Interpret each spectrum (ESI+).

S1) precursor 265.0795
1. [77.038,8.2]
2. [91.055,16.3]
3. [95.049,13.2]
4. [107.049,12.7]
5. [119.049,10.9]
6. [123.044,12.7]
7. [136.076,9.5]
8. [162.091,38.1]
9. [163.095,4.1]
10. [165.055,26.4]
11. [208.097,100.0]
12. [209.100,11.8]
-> Ion formula C10H14N2NaO5+; adduct and structure open. Another ion of the same compound would help confirm this. Some main peaks are unassigned, so the spectrum may be mixed. It comes off at 4.3 min.

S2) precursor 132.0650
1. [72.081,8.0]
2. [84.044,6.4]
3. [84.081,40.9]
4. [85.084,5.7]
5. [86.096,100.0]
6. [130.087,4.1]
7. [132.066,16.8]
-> Best ion formula, uncertain: C5H10NO3+. Some main peaks are unassigned, so the spectrum may be mixed. It comes off at 1.6 min.

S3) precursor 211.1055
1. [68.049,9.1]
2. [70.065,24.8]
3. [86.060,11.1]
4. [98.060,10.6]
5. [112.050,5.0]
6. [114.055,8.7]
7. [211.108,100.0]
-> C10H15N2O3+; most likely C10H14N2O3 as [M+H]+. No structure assigned. Likely class: Carboxylic acids and derivatives. Confidence 0.84. It comes off at 4.6 min.
Peak assignments: 68.049 C4H6N+; 70.065 C4H8N+; 86.060 C4H8NO+; 98.060 C5H8NO+; 114.055 C5H8NO2+ (C5H7NO lost); 211.108 C10H15N2O3+ (precursor)
Possible structures for C10H14N2O3 [M+H]+ (probability): Cyclic-Pro-hyp, O=C1C2CC(O)CN2C(=O)C2CCCN12: 0.34; something else: 0.66

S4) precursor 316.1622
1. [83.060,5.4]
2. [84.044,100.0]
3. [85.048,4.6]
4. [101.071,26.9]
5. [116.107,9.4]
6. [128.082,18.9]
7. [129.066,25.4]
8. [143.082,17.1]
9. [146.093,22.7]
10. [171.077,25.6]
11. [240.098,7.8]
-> Likely N2-Acetyl-glutaminyl-glutamamide, CC(=O)NC(CCC(N)=O)C(=O)NC(CCC(N)=O)C(N)=O or a close isomer (C12H21N5O5, [M+H]+). Confidence 0.77. It comes off at 1.4 min.
Peak assignments: 83.060 C4H7N2+; 84.044 C4H6NO+; 101.071 C4H9N2O+; 116.107 C6H14NO+; 128.082 C5H10N3O+; 129.066 C5H9N2O2+; 143.082 C6H11N2O2+; 146.093 C5H12N3O2+; 171.077 C7H11N2O3+; 240.098 C10H14N3O4+ (C2H8N2O lost)
Possible structures for C12H21N5O5 [M+H]+ (probability): N2-Acetyl-glutaminyl-glutamamide, CC(=O)NC(CCC(N)=O)C(=O)NC(CCC(N)=O)C(N)=O: 0.77; something else: 0.23

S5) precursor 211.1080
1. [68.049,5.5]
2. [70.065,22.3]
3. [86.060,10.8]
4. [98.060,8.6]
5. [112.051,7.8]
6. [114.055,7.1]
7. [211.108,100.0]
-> Tentatively Cyclic-Pro-hyp, O=C1C2CC(O)CN2C(=O)C2CCCN12 or a related isomer (C10H14N2O3, [M+H]+). Likely class: Carboxylic acids and derivatives. Confidence 0.59. It comes off at 4.7 min.
Peak assignments: 68.049 C4H6N+; 70.065 C4H8N+; 86.060 C4H8NO+; 98.060 C5H8NO+; 114.055 C5H8NO2+ (C5H7NO lost); 211.108 C10H15N2O3+ (precursor)
Possible structures for C10H14N2O3 [M+H]+ (probability): Cyclic-Pro-hyp, O=C1C2CC(O)CN2C(=O)C2CCCN12: 0.59; something else: 0.41

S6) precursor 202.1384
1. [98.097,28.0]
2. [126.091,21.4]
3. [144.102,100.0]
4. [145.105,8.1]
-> Low-mass fragments fit 98.097 C6H12N+. Formula: undetermined. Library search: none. It comes off at 2.7 min.

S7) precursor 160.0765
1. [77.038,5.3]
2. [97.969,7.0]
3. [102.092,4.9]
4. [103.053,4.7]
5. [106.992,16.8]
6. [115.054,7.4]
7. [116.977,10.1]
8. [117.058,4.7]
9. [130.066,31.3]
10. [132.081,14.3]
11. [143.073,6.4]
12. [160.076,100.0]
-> [M+H]+ of C10H9NO; best candidate, uncertain: quinolin-4-ylmethanol, OCc1ccnc2ccccc12. Confidence 0.58. It comes off at 4.1 min.
Peak assignments: 77.038 C6H5+ (C4H5NO lost); 103.053 C8H7+ (C2H3NO lost); 115.054 C9H7+ (CH3NO lost); 117.058 C8H7N+•; 130.066 C9H8N+ (CH2O lost); 132.081 C9H10N+ (CO lost); 143.073 C10H9N+•; 160.076 C10H10NO+ (precursor)
Possible structures for C10H9NO [M+H]+ (probability): quinolin-4-ylmethanol, OCc1ccnc2ccccc12: 0.58; something else: 0.42

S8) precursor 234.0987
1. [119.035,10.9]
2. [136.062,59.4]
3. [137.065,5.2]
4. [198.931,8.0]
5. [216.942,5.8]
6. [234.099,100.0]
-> Formula: undetermined. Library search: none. It comes off at 2.4 min.

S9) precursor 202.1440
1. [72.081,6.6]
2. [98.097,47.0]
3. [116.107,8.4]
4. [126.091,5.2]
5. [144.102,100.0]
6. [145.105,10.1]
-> [M+H]+ of C10H19NO3, probably CC(=O)CC(C)NC(C(=O)O)C(C)C. Likely class: Carboxylic acids and derivatives. Confidence 0.72. It comes off at 2.3 min.
Peak assignments: 72.081 C4H10N+ valine immonium; 98.097 C6H12N+; 116.107 C6H14NO+ (C4H6O2 lost); 126.091 C7H12NO+ (C3H8O2 lost); 144.102 C7H14NO2+ from *C(C)NC(C(=O)O)C(C)C
Possible structures for C10H19NO3 [M+H]+ (probability): CC(=O)CC(C)NC(C(=O)O)C(C)C: 0.72; something else: 0.28

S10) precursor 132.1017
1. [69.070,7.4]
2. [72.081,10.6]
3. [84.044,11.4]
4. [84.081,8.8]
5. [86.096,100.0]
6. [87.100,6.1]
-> Tentatively Leucine, CC(C)CC(N)C(=O)O or a related isomer (C6H13NO2, [M+H]+). Likely class: Carboxylic acids and derivatives. Confidence 0.62. It comes off at 1.7 min.
Peak assignments: 69.070 C5H9+ (CH5NO2 lost); 72.081 C4H10N+ (C2H4O2 lost); 84.044 C4H6NO+ (C2H8O lost); 84.081 C5H10N+ (CH4O2 lost); 86.096 C5H12N+ (CH2O2 lost)
Possible structures for C6H13NO2 [M+H]+ (probability): Leucine, CC(C)CC(N)C(=O)O: 0.62; Isoleucine, CCC(C)C(N)C(=O)O: 0.05; something else: 0.33

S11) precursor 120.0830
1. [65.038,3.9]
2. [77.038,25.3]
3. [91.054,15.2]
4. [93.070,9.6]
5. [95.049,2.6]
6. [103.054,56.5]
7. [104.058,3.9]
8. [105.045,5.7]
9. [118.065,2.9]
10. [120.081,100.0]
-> Low-mass fragments fit 118.065 C8H8N+. Formula: undetermined. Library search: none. It comes off at 3.3 min.

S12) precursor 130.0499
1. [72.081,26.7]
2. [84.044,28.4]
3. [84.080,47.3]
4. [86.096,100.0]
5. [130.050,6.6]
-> Best ion formula, uncertain: C5H8NO3+. Some main peaks are unassigned, so the spectrum may be mixed. It comes off at 1.7 min.

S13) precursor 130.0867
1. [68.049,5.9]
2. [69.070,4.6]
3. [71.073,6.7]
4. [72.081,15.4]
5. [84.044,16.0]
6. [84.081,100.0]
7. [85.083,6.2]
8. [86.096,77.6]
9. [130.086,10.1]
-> C6H12NO2+; most likely C6H11NO2 as [M+H]+. No structure assigned. Confidence 0.84. It comes off at 1.7 min.
Peak assignments: 68.049 C4H6N+ (C2H6O2 lost); 69.070 C5H9+ (CH3NO2 lost); 72.081 C4H10N+ (C2H2O2 lost); 84.044 C4H6NO+ (C2H6O lost); 84.081 C5H10N+ (CH2O2 lost); 86.096 C5H12N+ (CO2 lost); 130.086 C6H12NO2+ (precursor)

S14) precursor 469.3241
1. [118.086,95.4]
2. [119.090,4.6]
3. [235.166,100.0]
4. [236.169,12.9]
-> Best ion formula, uncertain: C20H45N4O8+. Confidence 0.65. It comes off at 1.3 min.
Peak assignments: 118.086 C5H12NO2+; 235.166 C10H23N2O4+

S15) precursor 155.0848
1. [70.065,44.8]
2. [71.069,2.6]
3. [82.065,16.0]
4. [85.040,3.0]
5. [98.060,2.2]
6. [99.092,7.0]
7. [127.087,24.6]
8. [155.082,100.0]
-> Formula: undetermined. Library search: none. It comes off at 2.7 min.

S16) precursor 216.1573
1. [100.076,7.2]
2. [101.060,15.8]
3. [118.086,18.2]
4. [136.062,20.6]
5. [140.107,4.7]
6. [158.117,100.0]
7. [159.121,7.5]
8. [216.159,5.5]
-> C11H22NO3+; most likely C11H21NO3 as [M+H]+. No structure assigned. Confidence 0.75. It comes off at 3.5 min.
Peak assignments: 100.076 C5H10NO+; 101.060 C5H9O2+; 118.086 C5H12NO2+ (C6H10O lost); 140.107 C8H14NO+ (C3H8O2 lost); 158.117 C8H16NO2+ (C3H6O lost); 216.159 C11H22NO3+ (precursor)

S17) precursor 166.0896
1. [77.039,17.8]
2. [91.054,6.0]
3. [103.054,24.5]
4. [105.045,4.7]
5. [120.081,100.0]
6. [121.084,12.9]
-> Formula: undetermined. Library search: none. It comes off at 3.3 min.

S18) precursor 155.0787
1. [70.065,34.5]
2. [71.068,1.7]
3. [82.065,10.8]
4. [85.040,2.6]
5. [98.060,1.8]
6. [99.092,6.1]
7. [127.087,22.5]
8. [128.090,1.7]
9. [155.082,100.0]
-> Low-mass fragments fit 99.092 C5H11N2+, 85.040 C3H5N2O+, 70.065 C4H8N+. Commonly read as 70.065 (proline immonium), though other structures fit. Formula: undetermined. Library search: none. It comes off at 2.7 min.

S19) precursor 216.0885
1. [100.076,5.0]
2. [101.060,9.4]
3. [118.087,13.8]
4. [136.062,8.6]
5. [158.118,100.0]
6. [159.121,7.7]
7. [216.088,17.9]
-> Low-mass fragments fit 118.087 C5H12NO2+. Formula: undetermined. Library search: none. It comes off at 3.3 min.

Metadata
The study covers: Alphaproteobacteria, Gammaproteobacteria, Epsilonproteobacteria, Rubrobacteridae
Acquired on: maXis
Extract: acetone extract of biomass
Material: bacterial cells
Method: C18 reversed phase, positive ESI, maXis QToF
Title: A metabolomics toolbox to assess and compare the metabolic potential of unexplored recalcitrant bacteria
